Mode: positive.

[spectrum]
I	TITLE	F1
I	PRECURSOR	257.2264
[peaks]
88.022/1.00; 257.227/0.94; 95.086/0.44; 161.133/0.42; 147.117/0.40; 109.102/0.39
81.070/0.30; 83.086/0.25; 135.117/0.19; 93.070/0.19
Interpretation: Ion formula C19H29+; adduct and structure open. Eluted at 19.9 min.
Candidates, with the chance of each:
8% Androstane-3,17-diol, CC12CCC3C(CCC4CC(O)CCC43C)C1CCC2O as [M+H-2H2O]+
8% CC12CCCC1C1CC=C3CC(O)CCC3(C)C1CC2 as [M+H-H2O]+
8% CC12CCCC=C1CCC1C2CCC2(C)C(O)CCC12 as [M+H-H2O]+
76% other
Peak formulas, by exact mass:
257.227 precursor
161.133 C12H17+ (C7H12 lost)
147.117 C11H15+ (C8H14 lost)
135.117 C10H15+ (C9H14 lost)
109.102 C8H13+ (C11H16 lost)
95.086 C7H11+ (C12H18 lost)
93.070 C7H9+ (C12H20 lost)
83.086 C6H11+ (C13H18 lost)
81.070 C6H9+ (C13H20 lost)

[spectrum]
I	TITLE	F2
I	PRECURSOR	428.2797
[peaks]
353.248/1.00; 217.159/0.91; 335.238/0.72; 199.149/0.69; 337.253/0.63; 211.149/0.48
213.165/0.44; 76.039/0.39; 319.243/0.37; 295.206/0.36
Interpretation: Best ion formula, uncertain: C26H38NO4+. Class: Steroids and steroid derivatives. Eluted at 19.9 min.
Peak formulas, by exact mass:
353.248 C24H33O2+ (C2H5NO2 lost)
337.253 C24H33O+ (C2H5NO3 lost)
335.238 C24H31O+ (C2H7NO3 lost)
319.243 C24H31+ (C2H7NO4 lost)
295.206 C21H27O+ (C5H11NO3 lost)
217.159 C15H21O+
213.165 C16H21+
211.149 C16H19+
199.149 C15H19+
76.039 C2H6NO2+

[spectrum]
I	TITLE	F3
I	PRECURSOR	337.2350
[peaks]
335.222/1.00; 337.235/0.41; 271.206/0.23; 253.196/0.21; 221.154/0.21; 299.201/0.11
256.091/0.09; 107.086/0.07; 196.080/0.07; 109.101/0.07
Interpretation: Best ion formula, uncertain: C18H34NaO4+. This spectrum alone may not be enough to confirm it. Eluted at 20.0 min.

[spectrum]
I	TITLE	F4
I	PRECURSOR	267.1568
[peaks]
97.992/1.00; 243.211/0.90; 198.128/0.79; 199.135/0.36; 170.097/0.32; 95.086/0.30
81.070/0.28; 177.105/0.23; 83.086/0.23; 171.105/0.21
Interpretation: Best ion formula, uncertain: C13H24NaO4+. Another ion of the same compound would help confirm this. Much of the strong signal is not assigned to this ion. Eluted at 20.1 min.

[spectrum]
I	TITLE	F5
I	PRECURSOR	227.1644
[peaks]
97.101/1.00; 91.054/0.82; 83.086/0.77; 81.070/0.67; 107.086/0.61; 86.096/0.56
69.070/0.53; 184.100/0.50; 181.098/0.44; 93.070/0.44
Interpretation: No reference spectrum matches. Formula: undetermined. Low-mass fragments fit 107.086 C8H11+, 97.101 C7H13+, 93.070 C7H9+, 83.086 C6H11+, 81.070 C6H9+, 69.070 C5H9+. Eluted at 20.1 min.

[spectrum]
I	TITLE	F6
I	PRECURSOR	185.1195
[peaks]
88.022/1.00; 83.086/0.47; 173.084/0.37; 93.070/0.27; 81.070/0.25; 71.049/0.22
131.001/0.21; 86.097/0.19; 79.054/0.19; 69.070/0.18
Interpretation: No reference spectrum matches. Formula: undetermined. Low-mass fragments fit 93.070 C7H9+, 83.086 C6H11+. Eluted at 20.1 min.

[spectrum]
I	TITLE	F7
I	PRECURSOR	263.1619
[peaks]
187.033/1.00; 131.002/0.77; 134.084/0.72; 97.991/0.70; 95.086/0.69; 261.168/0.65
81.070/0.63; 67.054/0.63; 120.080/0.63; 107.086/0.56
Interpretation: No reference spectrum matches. Formula: undetermined. Low-mass fragments fit 107.086 C8H11+, 95.086 C7H11+, 81.070 C6H9+, 67.054 C5H7+. Eluted at 20.2 min.

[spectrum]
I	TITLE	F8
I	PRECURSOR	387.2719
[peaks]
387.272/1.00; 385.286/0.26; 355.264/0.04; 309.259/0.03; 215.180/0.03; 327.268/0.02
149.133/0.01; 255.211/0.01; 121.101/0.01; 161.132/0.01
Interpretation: Best ion formula, uncertain: C17H35N6O4+. This spectrum alone may not be enough to confirm it. Eluted at 20.2 min.

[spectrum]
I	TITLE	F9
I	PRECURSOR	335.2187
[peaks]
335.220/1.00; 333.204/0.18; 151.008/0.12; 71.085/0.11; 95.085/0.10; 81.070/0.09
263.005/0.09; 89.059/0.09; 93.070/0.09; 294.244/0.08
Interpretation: Best ion formula, uncertain: C18H32NaO4+. Eluted at 20.4 min.
Peak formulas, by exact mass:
335.220 precursor
95.085 C7H11+
93.070 C7H9+
81.070 C6H9+
71.085 C5H11+

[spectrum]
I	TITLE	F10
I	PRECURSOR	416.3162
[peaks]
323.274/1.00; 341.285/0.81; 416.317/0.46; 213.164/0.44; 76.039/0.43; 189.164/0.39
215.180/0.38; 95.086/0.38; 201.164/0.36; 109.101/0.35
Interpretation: [M+H-H2O]+ of C26H43NO4; probably Glycolithocholic acid, CC(CCC(=O)NCC(=O)O)C1CCC2C3CCC4CC(O)CCC4(C)C3CCC12C or a near isomer. Class: Steroids and steroid derivatives. Eluted at 20.4 min.
Peak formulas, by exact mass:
416.317 precursor
341.285 C24H37O+ (C2H5NO2 lost)
323.274 C24H35+ (C2H7NO3 lost)
215.180 C16H23+
213.164 C16H21+
201.164 C15H21+
189.164 C14H21+
109.101 C8H13+
95.086 C7H11+
76.039 C2H6NO2+

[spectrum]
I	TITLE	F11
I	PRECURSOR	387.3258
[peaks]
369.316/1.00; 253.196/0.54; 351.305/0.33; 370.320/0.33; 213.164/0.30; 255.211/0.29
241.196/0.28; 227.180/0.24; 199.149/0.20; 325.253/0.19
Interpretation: C26H43O2+; most likely C26H46O4 as [M+H-2H2O]+. No structure assigned. Class: Steroids and steroid derivatives. Eluted at 20.5 min.
Candidates, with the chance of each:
15% CCC(O)CCC(C)C1CCC2C3C(O)CC4CC(O)CCC4(C)C3CC(O)C12C as [M+H-2H2O]+
15% CC(CCC(C)(C)O)C1CCC2C3C(O)CC4CC(O)CCC4(C)C3CC(O)C12C as [M+H-2H2O]+
7% C=C(C)CCC(C)C1CCC2C3C(O)CC4CC(O)CCC4(C)C3CC(O)C12C as [M+H-H2O]+
63% other
Peak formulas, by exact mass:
369.316 C26H41O+ (H2O lost)
351.305 C26H39+ (2 H2O lost)
325.253 C23H33O+ (C3H10O lost)
255.211 C19H27+ (C7H16O2 lost)
241.196 C18H25+ (C8H18O2 lost)
227.180 C17H23+ (C9H20O2 lost)
213.164 C16H21+ (C10H22O2 lost)
199.149 C15H19+ (C11H24O2 lost)

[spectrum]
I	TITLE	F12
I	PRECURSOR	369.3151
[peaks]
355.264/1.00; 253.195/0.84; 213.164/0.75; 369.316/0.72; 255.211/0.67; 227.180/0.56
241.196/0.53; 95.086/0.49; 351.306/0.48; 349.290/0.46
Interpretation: Ion formula C26H41O+; adduct and structure open. Eluted at 20.6 min.
Peak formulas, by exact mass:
369.316 precursor
351.306 C26H39+ (H2O lost)
255.211 C19H27+ (C7H14O lost)
253.195 C19H25+ (C7H16O lost)
241.196 C18H25+ (C8H16O lost)
227.180 C17H23+ (C9H18O lost)
213.164 C16H21+ (C10H20O lost)
95.086 C7H11+

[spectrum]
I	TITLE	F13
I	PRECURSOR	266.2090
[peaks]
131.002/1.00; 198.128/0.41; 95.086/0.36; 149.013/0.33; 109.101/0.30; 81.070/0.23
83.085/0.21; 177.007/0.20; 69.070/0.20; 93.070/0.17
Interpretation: Ion formula C14H29NNaO2+; adduct and structure open. Another ion of the same compound would help confirm this. Much of the strong signal is not assigned to this ion. Eluted at 20.6 min.

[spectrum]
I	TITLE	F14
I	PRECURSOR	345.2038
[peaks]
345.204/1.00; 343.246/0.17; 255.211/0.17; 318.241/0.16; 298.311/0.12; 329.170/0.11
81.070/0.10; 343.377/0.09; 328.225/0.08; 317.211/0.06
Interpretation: Best ion formula, uncertain: C19H30NaO4+. Eluted at 20.7 min.

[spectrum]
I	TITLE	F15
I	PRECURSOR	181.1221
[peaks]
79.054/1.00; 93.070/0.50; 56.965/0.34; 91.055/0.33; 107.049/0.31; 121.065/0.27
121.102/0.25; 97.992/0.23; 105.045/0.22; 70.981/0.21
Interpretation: C11H17O2+; most likely C11H16O2 as [M+H]+. No structure assigned. Eluted at 20.9 min.
Candidates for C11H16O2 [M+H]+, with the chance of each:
6% methyl 4-propan-2-ylcyclohexa-1,5-diene-1-carboxylate, COC(=O)C1=CCC(C(C)C)C=C1
4% methyl myrtenate, COC(=O)C1=CCC2CC1C2(C)C
90% other
Peak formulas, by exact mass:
121.102 C9H13+ (C2H4O2 lost)
121.065 C8H9O+ (C3H8O lost)
107.049 C7H7O+ (C4H10O lost)
93.070 C7H9+ (C4H8O2 lost)
91.055 C7H7+ (C4H10O2 lost)
79.054 C6H7+ (C5H10O2 lost)

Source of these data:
Mass spectrometer: maXis
Preparation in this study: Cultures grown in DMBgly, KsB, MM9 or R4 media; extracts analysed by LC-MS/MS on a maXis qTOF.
Run details: run type: medium control; medium: KsB
Project: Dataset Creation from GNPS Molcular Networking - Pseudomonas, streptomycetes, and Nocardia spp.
